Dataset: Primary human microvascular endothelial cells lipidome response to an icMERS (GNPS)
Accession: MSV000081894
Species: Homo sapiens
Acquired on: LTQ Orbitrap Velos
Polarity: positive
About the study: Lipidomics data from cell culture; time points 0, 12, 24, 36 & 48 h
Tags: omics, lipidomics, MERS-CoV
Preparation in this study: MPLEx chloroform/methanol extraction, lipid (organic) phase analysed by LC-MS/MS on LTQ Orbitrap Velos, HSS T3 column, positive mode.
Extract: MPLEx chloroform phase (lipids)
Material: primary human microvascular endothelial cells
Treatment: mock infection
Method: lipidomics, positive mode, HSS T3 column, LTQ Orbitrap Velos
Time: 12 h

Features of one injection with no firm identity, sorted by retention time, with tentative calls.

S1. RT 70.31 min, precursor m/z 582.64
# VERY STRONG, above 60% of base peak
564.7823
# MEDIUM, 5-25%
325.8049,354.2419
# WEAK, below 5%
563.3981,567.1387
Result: Likely inorganic or metal-containing ion. Confidence 0.65.

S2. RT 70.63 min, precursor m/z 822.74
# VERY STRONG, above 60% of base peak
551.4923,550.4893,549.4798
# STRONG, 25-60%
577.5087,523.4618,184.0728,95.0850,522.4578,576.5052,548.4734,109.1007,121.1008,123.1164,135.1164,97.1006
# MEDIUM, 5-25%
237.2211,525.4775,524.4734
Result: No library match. No confident formula. By mass alone: 135.1164 C10H15+, 123.1164 C9H15+, 121.1008 C9H13+, 109.1007 C8H13+, 97.1006 C7H13+, 95.0850 C7H11+.

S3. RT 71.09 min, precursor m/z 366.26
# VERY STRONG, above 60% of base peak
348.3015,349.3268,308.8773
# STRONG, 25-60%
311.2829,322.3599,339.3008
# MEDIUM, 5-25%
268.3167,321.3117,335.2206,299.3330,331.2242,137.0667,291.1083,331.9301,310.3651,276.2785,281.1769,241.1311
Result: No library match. No confident formula.

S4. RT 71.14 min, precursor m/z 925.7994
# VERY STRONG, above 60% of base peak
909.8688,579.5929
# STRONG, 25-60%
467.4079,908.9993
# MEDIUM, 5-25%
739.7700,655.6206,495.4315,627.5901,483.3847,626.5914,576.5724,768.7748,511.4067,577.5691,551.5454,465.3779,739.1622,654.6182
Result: Tentative composition C59H106NO6+. What was isolated is the M+1 isotope of that ion.

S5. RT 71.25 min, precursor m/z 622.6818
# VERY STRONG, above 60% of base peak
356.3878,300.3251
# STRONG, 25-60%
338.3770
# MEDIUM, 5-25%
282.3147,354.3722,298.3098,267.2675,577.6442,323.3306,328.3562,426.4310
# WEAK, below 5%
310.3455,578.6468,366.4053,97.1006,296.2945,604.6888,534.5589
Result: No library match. No confident formula.

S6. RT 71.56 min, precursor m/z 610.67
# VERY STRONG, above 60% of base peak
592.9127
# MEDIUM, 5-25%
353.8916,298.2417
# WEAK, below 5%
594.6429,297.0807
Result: Likely inorganic or metal-containing ion. Confidence 0.65.

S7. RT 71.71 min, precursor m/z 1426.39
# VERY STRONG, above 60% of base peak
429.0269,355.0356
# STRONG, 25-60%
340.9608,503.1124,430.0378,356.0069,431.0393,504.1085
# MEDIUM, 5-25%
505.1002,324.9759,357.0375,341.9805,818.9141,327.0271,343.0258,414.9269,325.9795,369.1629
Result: Likely siloxane background ion. This scan alone may not settle the call. Confidence 0.92.

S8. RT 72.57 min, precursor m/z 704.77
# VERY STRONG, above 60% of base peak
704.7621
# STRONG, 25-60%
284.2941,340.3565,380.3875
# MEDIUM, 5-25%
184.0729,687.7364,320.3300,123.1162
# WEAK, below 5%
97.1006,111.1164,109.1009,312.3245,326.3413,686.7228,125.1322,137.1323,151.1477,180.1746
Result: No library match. No confident formula. By mass alone: 151.1477 C11H19+, 137.1323 C10H17+, 125.1322 C9H17+, 123.1162 C9H15+, 111.1164 C8H15+, 109.1009 C8H13+, 97.1006 C7H13+.

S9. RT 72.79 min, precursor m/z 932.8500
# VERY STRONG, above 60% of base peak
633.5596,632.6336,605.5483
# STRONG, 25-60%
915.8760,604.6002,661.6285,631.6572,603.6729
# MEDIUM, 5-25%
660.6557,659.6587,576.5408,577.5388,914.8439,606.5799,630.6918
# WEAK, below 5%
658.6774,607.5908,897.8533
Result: Tentative composition C59H112NO6+. What was isolated is the M+2 isotope of that ion.

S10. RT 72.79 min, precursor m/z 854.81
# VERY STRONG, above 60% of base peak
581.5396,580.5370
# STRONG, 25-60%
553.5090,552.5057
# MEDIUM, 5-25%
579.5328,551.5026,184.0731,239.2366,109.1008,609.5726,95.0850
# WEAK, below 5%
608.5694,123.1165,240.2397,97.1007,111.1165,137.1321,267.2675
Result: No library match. No confident formula. By mass alone: 109.1008 C8H13+, 95.0850 C7H11+.

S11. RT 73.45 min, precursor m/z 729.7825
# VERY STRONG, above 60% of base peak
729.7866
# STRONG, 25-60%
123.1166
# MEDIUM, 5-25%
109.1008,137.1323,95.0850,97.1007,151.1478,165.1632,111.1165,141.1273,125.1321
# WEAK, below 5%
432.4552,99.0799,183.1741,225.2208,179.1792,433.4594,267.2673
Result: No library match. No confident formula. By mass alone: 165.1632 C12H21+, 151.1478 C11H19+, 141.1273 C9H17O+, 137.1323 C10H17+, 125.1321 C9H17+, 123.1166 C9H15+, 111.1165 C8H15+, 109.1008 C8H13+, 99.0799 C6H11O+, 97.1007 C7H13+, 95.0850 C7H11+.

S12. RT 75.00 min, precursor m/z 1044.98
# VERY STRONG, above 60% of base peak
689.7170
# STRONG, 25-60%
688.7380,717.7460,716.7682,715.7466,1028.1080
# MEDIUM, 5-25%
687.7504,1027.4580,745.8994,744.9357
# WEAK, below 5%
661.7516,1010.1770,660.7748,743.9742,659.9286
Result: Composition C67H128NO6+; not identified further. What was isolated is the M+2 isotope of that ion.

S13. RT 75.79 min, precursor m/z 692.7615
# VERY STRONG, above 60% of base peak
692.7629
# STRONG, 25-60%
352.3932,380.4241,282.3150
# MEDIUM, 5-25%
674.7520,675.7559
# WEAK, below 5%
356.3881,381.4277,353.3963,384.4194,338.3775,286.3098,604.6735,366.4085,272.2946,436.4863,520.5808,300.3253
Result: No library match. No confident formula.

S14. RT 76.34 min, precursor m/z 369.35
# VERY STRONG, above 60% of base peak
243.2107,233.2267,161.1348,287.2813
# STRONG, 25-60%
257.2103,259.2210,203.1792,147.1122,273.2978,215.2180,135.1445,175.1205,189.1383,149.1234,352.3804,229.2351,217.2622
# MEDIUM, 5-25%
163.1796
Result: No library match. No confident formula. By mass alone: 147.1122 C6H15N2O2+.

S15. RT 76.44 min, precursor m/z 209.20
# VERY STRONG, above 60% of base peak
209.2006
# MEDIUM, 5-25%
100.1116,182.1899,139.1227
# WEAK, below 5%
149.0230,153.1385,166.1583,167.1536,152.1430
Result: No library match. No confident formula. By mass alone: 166.1583 C11H20N+, 153.1385 C9H17N2+, 139.1227 C8H15N2+, 100.1116 C6H14N+.

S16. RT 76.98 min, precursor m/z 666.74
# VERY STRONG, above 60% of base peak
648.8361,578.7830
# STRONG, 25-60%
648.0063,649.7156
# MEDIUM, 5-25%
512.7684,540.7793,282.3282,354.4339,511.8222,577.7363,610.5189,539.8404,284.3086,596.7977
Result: Likely inorganic or metal-containing ion. Confidence 0.65.

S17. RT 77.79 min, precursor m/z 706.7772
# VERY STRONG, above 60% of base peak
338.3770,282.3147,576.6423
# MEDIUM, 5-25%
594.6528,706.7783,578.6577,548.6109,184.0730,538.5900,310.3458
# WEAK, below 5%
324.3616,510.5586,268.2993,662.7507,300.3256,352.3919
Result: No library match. No confident formula.

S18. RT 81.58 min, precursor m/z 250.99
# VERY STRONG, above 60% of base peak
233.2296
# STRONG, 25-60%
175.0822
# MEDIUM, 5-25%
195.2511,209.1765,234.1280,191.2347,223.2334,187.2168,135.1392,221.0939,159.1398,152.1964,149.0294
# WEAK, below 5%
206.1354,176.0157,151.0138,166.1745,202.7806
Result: Likely inorganic or metal-containing ion. This scan alone may not settle the call. Confidence 0.78.

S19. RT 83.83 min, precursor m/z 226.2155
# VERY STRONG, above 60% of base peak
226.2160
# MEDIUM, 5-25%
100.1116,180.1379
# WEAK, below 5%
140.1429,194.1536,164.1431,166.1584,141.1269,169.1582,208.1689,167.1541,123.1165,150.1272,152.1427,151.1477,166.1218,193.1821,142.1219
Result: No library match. No confident formula. By mass alone: 169.1582 C11H21O+, 167.1541 C10H19N2+, 166.1584 C11H20N+, 152.1427 C10H18N+, 151.1477 C11H19+, 142.1219 C8H16NO+, 141.1269 C9H17O+, 140.1429 C9H18N+, 123.1165 C9H15+, 100.1116 C6H14N+.

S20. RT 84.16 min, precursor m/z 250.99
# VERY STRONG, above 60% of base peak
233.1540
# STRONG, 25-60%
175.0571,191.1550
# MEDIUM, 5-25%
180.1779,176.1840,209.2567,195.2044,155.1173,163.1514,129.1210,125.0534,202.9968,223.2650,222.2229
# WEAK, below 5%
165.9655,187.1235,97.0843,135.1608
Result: Likely inorganic or metal-containing ion. This scan alone may not settle the call. Confidence 0.78.

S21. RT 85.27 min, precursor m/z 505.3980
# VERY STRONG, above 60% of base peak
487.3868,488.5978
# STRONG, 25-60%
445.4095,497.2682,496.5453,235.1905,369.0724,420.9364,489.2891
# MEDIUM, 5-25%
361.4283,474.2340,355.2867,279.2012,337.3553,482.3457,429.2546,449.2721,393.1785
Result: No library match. No confident formula.

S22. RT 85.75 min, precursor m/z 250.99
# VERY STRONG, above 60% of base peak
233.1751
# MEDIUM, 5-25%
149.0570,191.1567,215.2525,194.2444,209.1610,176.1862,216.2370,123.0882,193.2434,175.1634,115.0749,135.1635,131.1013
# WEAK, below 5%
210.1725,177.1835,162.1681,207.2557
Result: Likely inorganic or metal-containing ion. This scan alone may not settle the call. Confidence 0.78.

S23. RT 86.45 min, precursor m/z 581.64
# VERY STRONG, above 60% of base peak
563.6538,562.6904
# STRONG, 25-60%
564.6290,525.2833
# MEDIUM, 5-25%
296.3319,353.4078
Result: Likely inorganic or metal-containing ion. Confidence 0.65.

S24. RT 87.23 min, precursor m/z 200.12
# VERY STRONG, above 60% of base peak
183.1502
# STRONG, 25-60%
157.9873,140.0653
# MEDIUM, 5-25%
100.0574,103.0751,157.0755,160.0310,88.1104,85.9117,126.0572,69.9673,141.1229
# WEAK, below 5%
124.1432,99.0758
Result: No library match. No confident formula.

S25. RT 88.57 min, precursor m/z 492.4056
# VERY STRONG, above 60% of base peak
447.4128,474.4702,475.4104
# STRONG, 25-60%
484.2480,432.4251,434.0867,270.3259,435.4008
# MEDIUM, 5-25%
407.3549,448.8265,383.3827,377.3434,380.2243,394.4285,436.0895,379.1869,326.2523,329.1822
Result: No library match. No confident formula.

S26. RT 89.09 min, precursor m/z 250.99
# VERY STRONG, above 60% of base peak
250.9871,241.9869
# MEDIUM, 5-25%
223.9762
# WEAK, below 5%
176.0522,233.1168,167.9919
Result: Likely inorganic or metal-containing ion. Confidence 0.80.

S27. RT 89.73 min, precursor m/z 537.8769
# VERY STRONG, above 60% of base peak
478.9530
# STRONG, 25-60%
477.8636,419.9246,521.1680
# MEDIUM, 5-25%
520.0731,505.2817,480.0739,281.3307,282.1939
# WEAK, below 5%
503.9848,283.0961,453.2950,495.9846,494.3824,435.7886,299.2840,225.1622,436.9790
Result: Likely inorganic or metal-containing ion. This scan alone may not settle the call. Confidence 0.78.
